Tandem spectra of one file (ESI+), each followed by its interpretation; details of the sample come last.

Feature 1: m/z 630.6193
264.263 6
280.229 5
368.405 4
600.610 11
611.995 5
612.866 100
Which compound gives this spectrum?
Best ion formula, uncertain: C42H80NO2+. Much of the strong signal is not assigned to this ion. RT = 24.7 min

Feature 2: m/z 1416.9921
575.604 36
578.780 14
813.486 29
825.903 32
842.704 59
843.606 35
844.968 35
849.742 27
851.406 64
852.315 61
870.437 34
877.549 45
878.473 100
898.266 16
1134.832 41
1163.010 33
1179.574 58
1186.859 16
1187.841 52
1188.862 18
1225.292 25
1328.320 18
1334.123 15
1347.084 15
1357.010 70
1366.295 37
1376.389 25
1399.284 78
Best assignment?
Best ion formula, uncertain: C77H144NO17P2+. RT = 24.8 min

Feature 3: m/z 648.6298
112.019 5
129.004 7
144.852 4
164.887 4
207.059 4
250.253 13 C17H32N+
262.253 100 C18H32N+
264.269 11 C18H34N+
280.262 22
313.368 4
324.068 4
324.268 4
336.371 5
338.341 7 C22H44NO+
344.039 5
415.225 5
441.289 8
442.294 9
479.744 4
526.933 5
600.326 4
Identity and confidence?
Likely formula C42H81NO3 ([M+H]+, ion C42H82NO3+). This scan alone may not settle the call. RT = 24.8 min

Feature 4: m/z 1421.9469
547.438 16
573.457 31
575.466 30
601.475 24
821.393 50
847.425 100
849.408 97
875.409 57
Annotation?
Best ion formula, uncertain: C77H140NaO17P2+. Another ion of the same compound would help confirm this. Much of the strong signal is not assigned to this ion. RT = 24.8 min

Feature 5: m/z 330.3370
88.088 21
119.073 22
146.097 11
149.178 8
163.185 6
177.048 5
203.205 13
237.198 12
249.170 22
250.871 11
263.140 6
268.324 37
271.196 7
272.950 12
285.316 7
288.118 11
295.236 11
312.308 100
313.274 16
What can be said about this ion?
Best ion formula, uncertain: C20H44NO2+. Much of the strong signal is not assigned to this ion. RT = 24.8 min

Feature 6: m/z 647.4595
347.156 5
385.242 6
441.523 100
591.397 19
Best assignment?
Composition C42H64O3P+; not identified further. This scan alone may not settle the call. Much of the strong signal is not assigned to this ion. RT = 24.8 min

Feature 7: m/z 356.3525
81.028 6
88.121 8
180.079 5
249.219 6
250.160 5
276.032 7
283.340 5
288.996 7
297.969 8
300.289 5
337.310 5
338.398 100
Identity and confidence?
Composition C22H46NO2+; not identified further. Much of the strong signal is not assigned to this ion. RT = 24.8 min

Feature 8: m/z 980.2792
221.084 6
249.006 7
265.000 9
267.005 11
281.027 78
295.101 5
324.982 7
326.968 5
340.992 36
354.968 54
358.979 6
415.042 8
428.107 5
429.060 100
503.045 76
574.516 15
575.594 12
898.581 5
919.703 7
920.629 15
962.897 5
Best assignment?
Likely siloxane background ion. This scan alone may not settle the call. RT = 24.9 min

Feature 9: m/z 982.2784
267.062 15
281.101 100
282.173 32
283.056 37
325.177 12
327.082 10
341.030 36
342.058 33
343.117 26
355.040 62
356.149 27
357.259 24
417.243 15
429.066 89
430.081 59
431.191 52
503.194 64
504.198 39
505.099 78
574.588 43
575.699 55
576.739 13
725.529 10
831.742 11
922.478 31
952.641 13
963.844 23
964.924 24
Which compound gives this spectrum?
Likely siloxane background ion. This scan alone may not settle the call. RT = 24.9 min

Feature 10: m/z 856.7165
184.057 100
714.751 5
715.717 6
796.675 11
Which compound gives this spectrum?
Best ion formula, uncertain: C50H99NO7P+. This scan alone may not settle the call. RT = 24.9 min

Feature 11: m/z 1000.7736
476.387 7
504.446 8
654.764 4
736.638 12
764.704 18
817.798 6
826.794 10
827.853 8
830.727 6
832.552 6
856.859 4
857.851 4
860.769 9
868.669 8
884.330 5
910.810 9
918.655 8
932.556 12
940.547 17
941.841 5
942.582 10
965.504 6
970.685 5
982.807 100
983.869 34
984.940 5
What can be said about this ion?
Best ion formula, uncertain: C60H107NO8P+. This scan alone may not settle the call. RT = 25.0 min

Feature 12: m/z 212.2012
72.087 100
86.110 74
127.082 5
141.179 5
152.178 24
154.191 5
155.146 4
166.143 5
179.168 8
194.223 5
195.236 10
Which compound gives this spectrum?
Best ion formula, uncertain: C13H26NO+. This scan alone may not settle the call. Much of the strong signal is not assigned to this ion. RT = 25.0 min

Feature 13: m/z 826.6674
146.982 61 C2H5NaO4P+
621.619 57 C41H81O3+
643.601 18 C41H80NaO3+
767.594 100 C43H85NaO7P+ (C3H9N lost)
826.670 13 C46H94NNaO7P+ precursor
Best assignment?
Likely formula C46H94NO7P ([M+Na]+, ion C46H94NNaO7P+). Class: Glycerophospholipids. RT = 25.0 min

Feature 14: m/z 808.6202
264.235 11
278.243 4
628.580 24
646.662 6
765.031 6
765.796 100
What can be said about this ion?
Best ion formula, uncertain: C47H87NO7P+. This scan alone may not settle the call. Much of the strong signal is not assigned to this ion. RT = 25.0 min

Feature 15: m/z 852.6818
146.982 54 C2H5NaO4P+
647.635 42 C43H83O3+
668.633 7
669.618 26
793.610 100 C45H87NaO7P+ (C3H9N lost)
852.685 11 C48H96NNaO7P+ precursor
What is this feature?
Likely formula C48H96NO7P ([M+Na]+, ion C48H96NNaO7P+). Class: Glycerophospholipids. RT = 25.0 min

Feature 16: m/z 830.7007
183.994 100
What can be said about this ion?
Best ion formula, uncertain: C48H97NO7P+. This scan alone may not settle the call. RT = 25.1 min

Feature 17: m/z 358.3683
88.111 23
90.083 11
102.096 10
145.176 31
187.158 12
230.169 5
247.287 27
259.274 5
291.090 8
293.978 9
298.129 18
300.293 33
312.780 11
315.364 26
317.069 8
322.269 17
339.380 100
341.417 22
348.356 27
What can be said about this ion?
Composition C22H48NO2+; not identified further. RT = 25.1 min

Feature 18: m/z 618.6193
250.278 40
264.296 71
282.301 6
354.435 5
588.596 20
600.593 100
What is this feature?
Best ion formula, uncertain: C41H80NO2+. This scan alone may not settle the call. Much of the strong signal is not assigned to this ion. RT = 25.1 min

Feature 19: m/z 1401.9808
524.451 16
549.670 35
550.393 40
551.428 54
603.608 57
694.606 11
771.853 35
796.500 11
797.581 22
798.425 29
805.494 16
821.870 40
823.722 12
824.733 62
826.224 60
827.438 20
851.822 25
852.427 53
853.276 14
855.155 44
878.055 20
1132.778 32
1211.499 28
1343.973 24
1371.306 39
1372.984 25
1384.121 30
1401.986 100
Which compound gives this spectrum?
Best ion formula, uncertain: C77H143O17P2+. Another ion of the same compound would help confirm this. Much of the strong signal is not assigned to this ion. RT = 25.1 min

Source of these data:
Organism or sample type: Homo sapiens
Mass spectrometer: LTQ Orbitrap Velos
Run details: time: 48 h; strain: HEK293T; material: cells; treatment: viral protein orf10 plasmid
Title: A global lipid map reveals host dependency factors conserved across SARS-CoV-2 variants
